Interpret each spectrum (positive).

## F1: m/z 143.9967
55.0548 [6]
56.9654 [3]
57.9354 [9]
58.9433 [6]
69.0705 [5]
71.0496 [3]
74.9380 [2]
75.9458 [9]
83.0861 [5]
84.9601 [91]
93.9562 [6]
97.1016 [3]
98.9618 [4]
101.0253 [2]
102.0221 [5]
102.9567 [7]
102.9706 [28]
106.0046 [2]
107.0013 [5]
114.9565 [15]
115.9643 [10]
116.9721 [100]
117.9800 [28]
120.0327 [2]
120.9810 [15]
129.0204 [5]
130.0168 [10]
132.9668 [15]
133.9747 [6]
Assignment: Likely inorganic or metal-containing ion. Estimated probability 0.80. It comes off at 1245 s.

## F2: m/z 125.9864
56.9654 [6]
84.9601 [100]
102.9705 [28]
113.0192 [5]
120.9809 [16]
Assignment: Probably not a sample metabolite as such: calcium adduct ion, CaC3H4NO2+. Estimated probability 0.65. It comes off at 1246 s.

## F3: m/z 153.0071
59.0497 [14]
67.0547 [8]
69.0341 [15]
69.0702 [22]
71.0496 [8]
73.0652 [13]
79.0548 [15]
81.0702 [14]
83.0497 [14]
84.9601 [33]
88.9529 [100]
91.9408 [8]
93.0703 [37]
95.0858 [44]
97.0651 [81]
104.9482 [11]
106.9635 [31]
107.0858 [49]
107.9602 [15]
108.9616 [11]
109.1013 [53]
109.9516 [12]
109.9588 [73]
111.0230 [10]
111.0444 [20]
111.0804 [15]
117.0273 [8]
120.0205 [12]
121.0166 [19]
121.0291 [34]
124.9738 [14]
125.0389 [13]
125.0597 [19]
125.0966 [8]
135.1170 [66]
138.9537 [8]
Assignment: Not annotated. It comes off at 1246 s.

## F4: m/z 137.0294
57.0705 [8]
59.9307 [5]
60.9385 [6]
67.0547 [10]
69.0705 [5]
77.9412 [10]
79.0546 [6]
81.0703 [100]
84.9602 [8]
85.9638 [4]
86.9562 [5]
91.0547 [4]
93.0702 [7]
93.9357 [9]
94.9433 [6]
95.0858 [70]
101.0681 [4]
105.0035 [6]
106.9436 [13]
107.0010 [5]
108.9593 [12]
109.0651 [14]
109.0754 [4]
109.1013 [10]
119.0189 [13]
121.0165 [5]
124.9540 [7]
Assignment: Mass differences fit H2O to 119.0189. It comes off at 1245 s.

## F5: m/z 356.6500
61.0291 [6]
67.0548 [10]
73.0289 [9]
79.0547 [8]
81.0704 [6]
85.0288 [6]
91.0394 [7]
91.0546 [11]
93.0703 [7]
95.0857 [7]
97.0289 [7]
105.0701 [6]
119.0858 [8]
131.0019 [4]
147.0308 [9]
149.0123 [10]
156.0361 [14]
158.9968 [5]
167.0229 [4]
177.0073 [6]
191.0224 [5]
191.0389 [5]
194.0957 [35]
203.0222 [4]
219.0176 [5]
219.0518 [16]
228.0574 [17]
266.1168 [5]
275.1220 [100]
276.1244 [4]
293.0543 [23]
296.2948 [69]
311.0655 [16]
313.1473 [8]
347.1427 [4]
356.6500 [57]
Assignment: Fragments with one fitting formula: 119.0858 C9H11+, 105.0701 C8H9+, 97.0289 C5H5O2+, 95.0857 C7H11+, 93.0703 C7H9+, 91.0546 C7H7+, 91.0394 C3H7O3+, 85.0288 C4H5O2+, 81.0704 C6H9+, 79.0547 C6H7+, 73.0289 C3H5O2+, 67.0548 C5H7+, 61.0291 C2H5O2+. It comes off at 1243 s.

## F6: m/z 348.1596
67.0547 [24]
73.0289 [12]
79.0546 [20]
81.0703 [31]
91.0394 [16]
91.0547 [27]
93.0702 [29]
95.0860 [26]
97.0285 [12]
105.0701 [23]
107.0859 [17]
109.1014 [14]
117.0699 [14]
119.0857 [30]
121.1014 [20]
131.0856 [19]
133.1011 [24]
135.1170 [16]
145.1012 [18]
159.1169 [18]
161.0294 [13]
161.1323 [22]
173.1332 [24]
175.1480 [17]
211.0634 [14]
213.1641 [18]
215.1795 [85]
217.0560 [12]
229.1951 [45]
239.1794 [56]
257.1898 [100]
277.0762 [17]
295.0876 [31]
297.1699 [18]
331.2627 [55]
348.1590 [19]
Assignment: Fragments with one fitting formula: 173.1332 C13H17+, 161.1323 C12H17+, 159.1169 C12H15+, 145.1012 C11H13+, 135.1170 C10H15+, 133.1011 C10H13+, 131.0856 C10H11+, 121.1014 C9H13+, 119.0857 C9H11+, 117.0699 C9H9+, 109.1014 C8H13+, 107.0859 C8H11+, 105.0701 C8H9+, 97.0285 C5H5O2+, 95.0860 C7H11+, 93.0702 C7H9+, 91.0547 C7H7+, 91.0394 C3H7O3+, 81.0703 C6H9+, 79.0546 C6H7+, 73.0289 C3H5O2+, 67.0547 C5H7+. It comes off at 1243 s.

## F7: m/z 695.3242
347.0948 [1] <C12H20NaO10+>
400.6660 [1]
533.2724 [15] <C27H42NaO9+>
534.2739 [2]
695.3248 [100] <precursor>
Assignment: Tentative composition C33H52NaO14+. Estimated probability 0.67. It comes off at 1245 s.

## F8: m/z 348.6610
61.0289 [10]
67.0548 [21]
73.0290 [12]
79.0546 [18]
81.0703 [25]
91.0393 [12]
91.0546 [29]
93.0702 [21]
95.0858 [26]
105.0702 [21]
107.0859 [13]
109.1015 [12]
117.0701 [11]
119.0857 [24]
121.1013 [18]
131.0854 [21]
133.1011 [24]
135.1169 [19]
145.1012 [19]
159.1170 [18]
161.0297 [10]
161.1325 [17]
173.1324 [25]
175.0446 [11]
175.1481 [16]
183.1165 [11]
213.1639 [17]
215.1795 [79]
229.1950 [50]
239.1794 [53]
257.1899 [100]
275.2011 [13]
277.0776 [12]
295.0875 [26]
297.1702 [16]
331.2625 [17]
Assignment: Fragments with one fitting formula: 145.1012 C11H13+, 135.1169 C10H15+, 133.1011 C10H13+, 131.0854 C10H11+, 121.1013 C9H13+, 119.0857 C9H11+, 117.0701 C9H9+, 109.1015 C8H13+, 107.0859 C8H11+, 105.0702 C8H9+, 95.0858 C7H11+, 93.0702 C7H9+, 91.0546 C7H7+, 91.0393 C3H7O3+, 81.0703 C6H9+, 79.0546 C6H7+, 73.0290 C3H5O2+, 67.0548 C5H7+, 61.0289 C2H5O2+. It comes off at 1244 s.

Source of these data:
Sample origin: Pavona decussata
Mass spectrometer: ThermoTM Q-ExactiveTM mass spectrometer
Preparation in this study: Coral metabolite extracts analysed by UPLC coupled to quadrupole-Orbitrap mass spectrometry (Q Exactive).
Material: coral
Dataset: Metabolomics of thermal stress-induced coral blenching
